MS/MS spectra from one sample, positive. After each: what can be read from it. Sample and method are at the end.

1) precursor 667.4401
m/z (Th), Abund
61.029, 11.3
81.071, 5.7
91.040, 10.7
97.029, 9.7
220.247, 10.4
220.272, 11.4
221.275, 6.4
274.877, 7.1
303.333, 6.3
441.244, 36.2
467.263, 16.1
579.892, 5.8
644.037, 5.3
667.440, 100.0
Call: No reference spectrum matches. Formula: undetermined. Fragments with one fitting formula: 97.029 C5H5O2+. RT 13.4 min.

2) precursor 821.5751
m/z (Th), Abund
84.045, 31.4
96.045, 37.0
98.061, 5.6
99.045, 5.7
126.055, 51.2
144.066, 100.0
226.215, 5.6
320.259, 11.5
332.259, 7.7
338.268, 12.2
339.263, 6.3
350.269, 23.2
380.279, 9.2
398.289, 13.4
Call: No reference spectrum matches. Formula: undetermined. Fragments with one fitting formula: 144.066 C6H10NO3+, 126.055 C6H8NO2+, 99.045 C5H7O2+, 98.061 C5H8NO+, 96.045 C5H6NO+, 84.045 C4H6NO+. RT 12.5 min.

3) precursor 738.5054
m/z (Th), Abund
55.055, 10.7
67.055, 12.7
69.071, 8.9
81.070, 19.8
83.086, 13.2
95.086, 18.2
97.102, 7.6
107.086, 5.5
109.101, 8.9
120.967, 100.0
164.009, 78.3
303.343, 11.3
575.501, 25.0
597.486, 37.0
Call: Peaks explained: 164.009 C2H8NNaO4P+, 81.070 C6H9+. Ion formula C39H74NNaO8P+; adduct and structure open. RT 13.9 min.

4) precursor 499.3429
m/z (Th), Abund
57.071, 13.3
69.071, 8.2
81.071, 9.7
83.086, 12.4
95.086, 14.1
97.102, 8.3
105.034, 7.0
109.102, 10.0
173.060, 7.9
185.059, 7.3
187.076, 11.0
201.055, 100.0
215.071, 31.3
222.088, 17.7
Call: Fragments: 215.071 C13H11O3+, 201.055 C12H9O3+, 95.086 C7H11+, 57.071 C4H9+. Ion C31H47O5+, likely [M+H]+ of C31H46O5; structure open. RT 12.9 min.

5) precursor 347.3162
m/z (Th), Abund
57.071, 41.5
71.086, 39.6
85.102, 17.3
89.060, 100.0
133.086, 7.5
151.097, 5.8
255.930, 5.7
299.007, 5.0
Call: Peaks explained: 151.097 C6H15O4+, 85.102 C6H13+, 71.086 C5H11+, 57.071 C4H9+. Tentatively 2-[2-(2-tetradecoxyethoxy)ethoxy]ethanol, CCCCCCCCCCCCCCOCCOCCOCCO or a related isomer (C20H42O4, [M+H]+). RT 12.7 min.
Structure candidates for C20H42O4 [M+H]+, most likely first: 0.41 2-[2-(2-tetradecoxyethoxy)ethoxy]ethanol, CCCCCCCCCCCCCCOCCOCCOCCO; 0.59 not listed

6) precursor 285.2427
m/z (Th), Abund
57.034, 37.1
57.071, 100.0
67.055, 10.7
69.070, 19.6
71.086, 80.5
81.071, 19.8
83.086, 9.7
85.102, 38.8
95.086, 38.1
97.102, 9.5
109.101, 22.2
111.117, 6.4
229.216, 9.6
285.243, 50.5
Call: Fragments: 71.086 C5H11+, 57.071 C4H9+. Ion C17H33O3+, likely [M+H-H2O]+ of C17H34O4; structure open. RT 15.2 min.

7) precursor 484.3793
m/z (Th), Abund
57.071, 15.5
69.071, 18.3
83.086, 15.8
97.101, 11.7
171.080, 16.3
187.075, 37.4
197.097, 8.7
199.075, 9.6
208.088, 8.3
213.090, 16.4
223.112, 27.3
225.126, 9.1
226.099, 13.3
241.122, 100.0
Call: Ion C31H50NO3+, likely [M+NH4]+ of C31H46O3; structure open. RT 14.5 min.
Structure candidates for C31H46O3 [M+NH4]+, most likely first: 0.11 omega-hydroxyphylloquinone, CC(=CCC1=C(C)C(=O)c2ccccc2C1=O)CCCC(C)CCCC(C)CCCC(C)CO; 0.11 Phytonadione epoxide, (E,2S,3R)-, CC(=CCC12OC1(C)C(=O)c1ccccc1C2=O)CCCC(C)CCCC(C)CCCC(C)C; 0.04 CC(=CCC1=C(C)C(=O)c2ccccc2C1=O)CC(O)CC(C)CCCC(C)CCCC(C)C; 0.03 CC1=C(CC2OC2(C)CCCC(C)CCCC(C)CCCC(C)C)C(=O)c2ccccc2C1=O; 0.71 not listed

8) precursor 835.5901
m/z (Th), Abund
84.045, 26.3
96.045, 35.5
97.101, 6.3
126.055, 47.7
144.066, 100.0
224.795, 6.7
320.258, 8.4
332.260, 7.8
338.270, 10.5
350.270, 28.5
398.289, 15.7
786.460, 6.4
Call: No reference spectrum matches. Formula: undetermined. Fragments with one fitting formula: 144.066 C6H10NO3+, 126.055 C6H8NO2+, 97.101 C7H13+, 96.045 C5H6NO+, 84.045 C4H6NO+. RT 12.7 min.

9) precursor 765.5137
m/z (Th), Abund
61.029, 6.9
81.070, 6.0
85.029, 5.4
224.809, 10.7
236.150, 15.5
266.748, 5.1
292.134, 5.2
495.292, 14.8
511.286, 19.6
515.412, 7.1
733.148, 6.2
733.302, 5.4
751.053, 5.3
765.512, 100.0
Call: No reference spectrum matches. Formula: undetermined. Fragments with one fitting formula: 85.029 C4H5O2+, 81.070 C6H9+. RT 13.2 min.

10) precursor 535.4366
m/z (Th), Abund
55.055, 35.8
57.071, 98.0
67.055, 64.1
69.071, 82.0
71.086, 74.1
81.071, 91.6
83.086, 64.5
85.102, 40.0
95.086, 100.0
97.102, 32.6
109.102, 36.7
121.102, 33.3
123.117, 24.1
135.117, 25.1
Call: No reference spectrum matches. Formula: undetermined. Fragments with one fitting formula: 121.102 C9H13+, 109.102 C8H13+, 97.102 C7H13+, 95.086 C7H11+, 85.102 C6H13+, 83.086 C6H11+, 81.071 C6H9+, 69.071 C5H9+. RT 12.7 min.

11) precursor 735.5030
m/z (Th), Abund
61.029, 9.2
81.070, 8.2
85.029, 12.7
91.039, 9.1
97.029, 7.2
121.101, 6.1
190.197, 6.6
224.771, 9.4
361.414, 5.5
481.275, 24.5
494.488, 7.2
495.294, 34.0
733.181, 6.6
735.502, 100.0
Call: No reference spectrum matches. Formula: undetermined. Fragments with one fitting formula: 97.029 C5H5O2+, 91.039 C3H7O3+, 85.029 C4H5O2+, 81.070 C6H9+, 61.029 C2H5O2+. RT 14.9 min.

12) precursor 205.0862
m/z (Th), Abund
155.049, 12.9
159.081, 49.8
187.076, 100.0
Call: Peaks explained: 187.076 C12H11O2+, 159.081 C11H11O+. Ion C12H13O3+, likely [M+H]+ of C12H12O3; structure open. RT 14.1 min.
Structure candidates for C12H12O3 [M+H]+, most likely first: 0.07 3-butylidene-7-hydroxyphthalide, CCCC=C1OC(=O)c2c(O)cccc21; 0.05 3-butylidene-4-hydroxy-2-benzofuran-1-one, CCCC=C1OC(=O)c2cccc(O)c21; 0.88 not listed

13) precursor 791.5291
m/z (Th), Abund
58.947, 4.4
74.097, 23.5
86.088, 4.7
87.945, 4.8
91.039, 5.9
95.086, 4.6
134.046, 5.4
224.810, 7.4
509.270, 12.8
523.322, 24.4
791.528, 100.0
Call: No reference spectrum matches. Formula: undetermined. Fragments with one fitting formula: 95.086 C7H11+, 91.039 C3H7O3+, 74.097 C4H12N+. RT 13.9 min.

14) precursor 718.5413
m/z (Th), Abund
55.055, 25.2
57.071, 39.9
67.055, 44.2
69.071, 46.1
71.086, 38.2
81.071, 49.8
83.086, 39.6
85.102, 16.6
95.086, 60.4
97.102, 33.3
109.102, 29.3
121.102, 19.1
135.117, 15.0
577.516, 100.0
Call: Assigned ions: 95.086 C7H11+, 81.071 C6H9+. Ion formula C39H77NO8P+; adduct and structure open. RT 14.1 min.

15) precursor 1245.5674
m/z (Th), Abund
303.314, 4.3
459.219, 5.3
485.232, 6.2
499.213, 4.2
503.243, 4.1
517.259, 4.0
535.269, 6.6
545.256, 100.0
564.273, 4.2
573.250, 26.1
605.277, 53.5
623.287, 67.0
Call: Main product ions: 485.232 C27H29N6O3+, 303.314 C16H39N4O+. Ion formula probably C72H77N8O12+. Some main peaks are unassigned, so the spectrum may be mixed. RT 13.1 min.

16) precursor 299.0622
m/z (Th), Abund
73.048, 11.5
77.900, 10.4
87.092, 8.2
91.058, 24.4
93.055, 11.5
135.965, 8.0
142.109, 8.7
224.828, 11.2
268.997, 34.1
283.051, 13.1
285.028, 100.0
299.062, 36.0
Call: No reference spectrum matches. Formula: undetermined. Fragments with one fitting formula: 93.055 C3H9O3+, 87.092 C4H11N2+. RT 17.4 min.

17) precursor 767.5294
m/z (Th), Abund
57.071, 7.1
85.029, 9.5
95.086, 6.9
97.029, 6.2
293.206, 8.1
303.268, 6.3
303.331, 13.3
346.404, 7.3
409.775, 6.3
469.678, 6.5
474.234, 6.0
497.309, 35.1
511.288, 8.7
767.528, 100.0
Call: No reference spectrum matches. Formula: undetermined. Fragments with one fitting formula: 97.029 C5H5O2+, 95.086 C7H11+, 85.029 C4H5O2+. RT 14.3 min.

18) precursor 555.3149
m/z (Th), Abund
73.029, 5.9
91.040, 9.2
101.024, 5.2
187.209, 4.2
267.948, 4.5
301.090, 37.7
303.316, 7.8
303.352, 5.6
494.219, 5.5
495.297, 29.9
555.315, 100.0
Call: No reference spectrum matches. Tentative formulas, best first: C27H48NaO10+ (55% of fragment height). Fragments with one fitting formula: 91.040 C3H7O3+, 73.029 C3H5O2+. RT 11.8 min.

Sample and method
Species: Synechococcus elongatus
MS platform: Q Exactive HF
Study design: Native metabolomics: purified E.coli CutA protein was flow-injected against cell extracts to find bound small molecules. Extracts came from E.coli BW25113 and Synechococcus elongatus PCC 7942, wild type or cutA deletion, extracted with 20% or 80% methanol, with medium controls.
Genotype: wild type
Extract: 80% methanol
Treatment: CutA protein flow injection
Project: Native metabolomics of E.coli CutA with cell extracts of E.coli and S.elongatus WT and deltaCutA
